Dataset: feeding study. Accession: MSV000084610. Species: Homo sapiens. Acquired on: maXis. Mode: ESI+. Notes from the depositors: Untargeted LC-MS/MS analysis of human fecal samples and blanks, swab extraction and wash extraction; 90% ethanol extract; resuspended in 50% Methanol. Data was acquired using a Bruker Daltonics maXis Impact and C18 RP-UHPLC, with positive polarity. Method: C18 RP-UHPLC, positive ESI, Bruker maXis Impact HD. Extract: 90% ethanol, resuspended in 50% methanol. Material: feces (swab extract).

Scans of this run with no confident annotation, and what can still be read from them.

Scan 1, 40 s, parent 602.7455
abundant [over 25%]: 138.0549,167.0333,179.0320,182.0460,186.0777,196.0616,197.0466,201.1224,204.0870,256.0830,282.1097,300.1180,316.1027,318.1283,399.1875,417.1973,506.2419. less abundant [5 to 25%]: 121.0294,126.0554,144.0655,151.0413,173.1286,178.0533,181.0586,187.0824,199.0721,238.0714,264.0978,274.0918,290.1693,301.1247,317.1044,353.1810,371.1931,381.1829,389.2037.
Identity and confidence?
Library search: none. No formula scored well. Fragments with one fitting formula: 173.1286 C8H17N2O2+, 144.0655 C6H10NO3+, 126.0554 C6H8NO2+.

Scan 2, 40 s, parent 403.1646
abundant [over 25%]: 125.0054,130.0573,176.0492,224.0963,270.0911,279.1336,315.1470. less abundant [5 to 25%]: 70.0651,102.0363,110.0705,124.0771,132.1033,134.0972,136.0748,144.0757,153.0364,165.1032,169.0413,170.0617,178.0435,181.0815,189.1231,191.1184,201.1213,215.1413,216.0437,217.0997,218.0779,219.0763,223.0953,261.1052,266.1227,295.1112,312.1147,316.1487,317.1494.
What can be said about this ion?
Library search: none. No formula scored well. Fragments with one fitting formula: 134.0972 C9H12N+, 110.0705 C5H8N3+, 70.0651 C4H8N+.

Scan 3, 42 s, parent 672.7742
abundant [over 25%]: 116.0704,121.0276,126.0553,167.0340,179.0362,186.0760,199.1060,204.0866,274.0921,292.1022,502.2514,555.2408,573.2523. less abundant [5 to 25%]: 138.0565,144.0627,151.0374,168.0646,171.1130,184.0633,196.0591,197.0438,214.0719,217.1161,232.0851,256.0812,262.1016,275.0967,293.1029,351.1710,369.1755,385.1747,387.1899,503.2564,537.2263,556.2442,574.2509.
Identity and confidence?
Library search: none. No formula scored well. Fragments with one fitting formula: 171.1130 C8H15N2O2+, 126.0553 C6H8NO2+, 116.0704 C5H10NO2+.
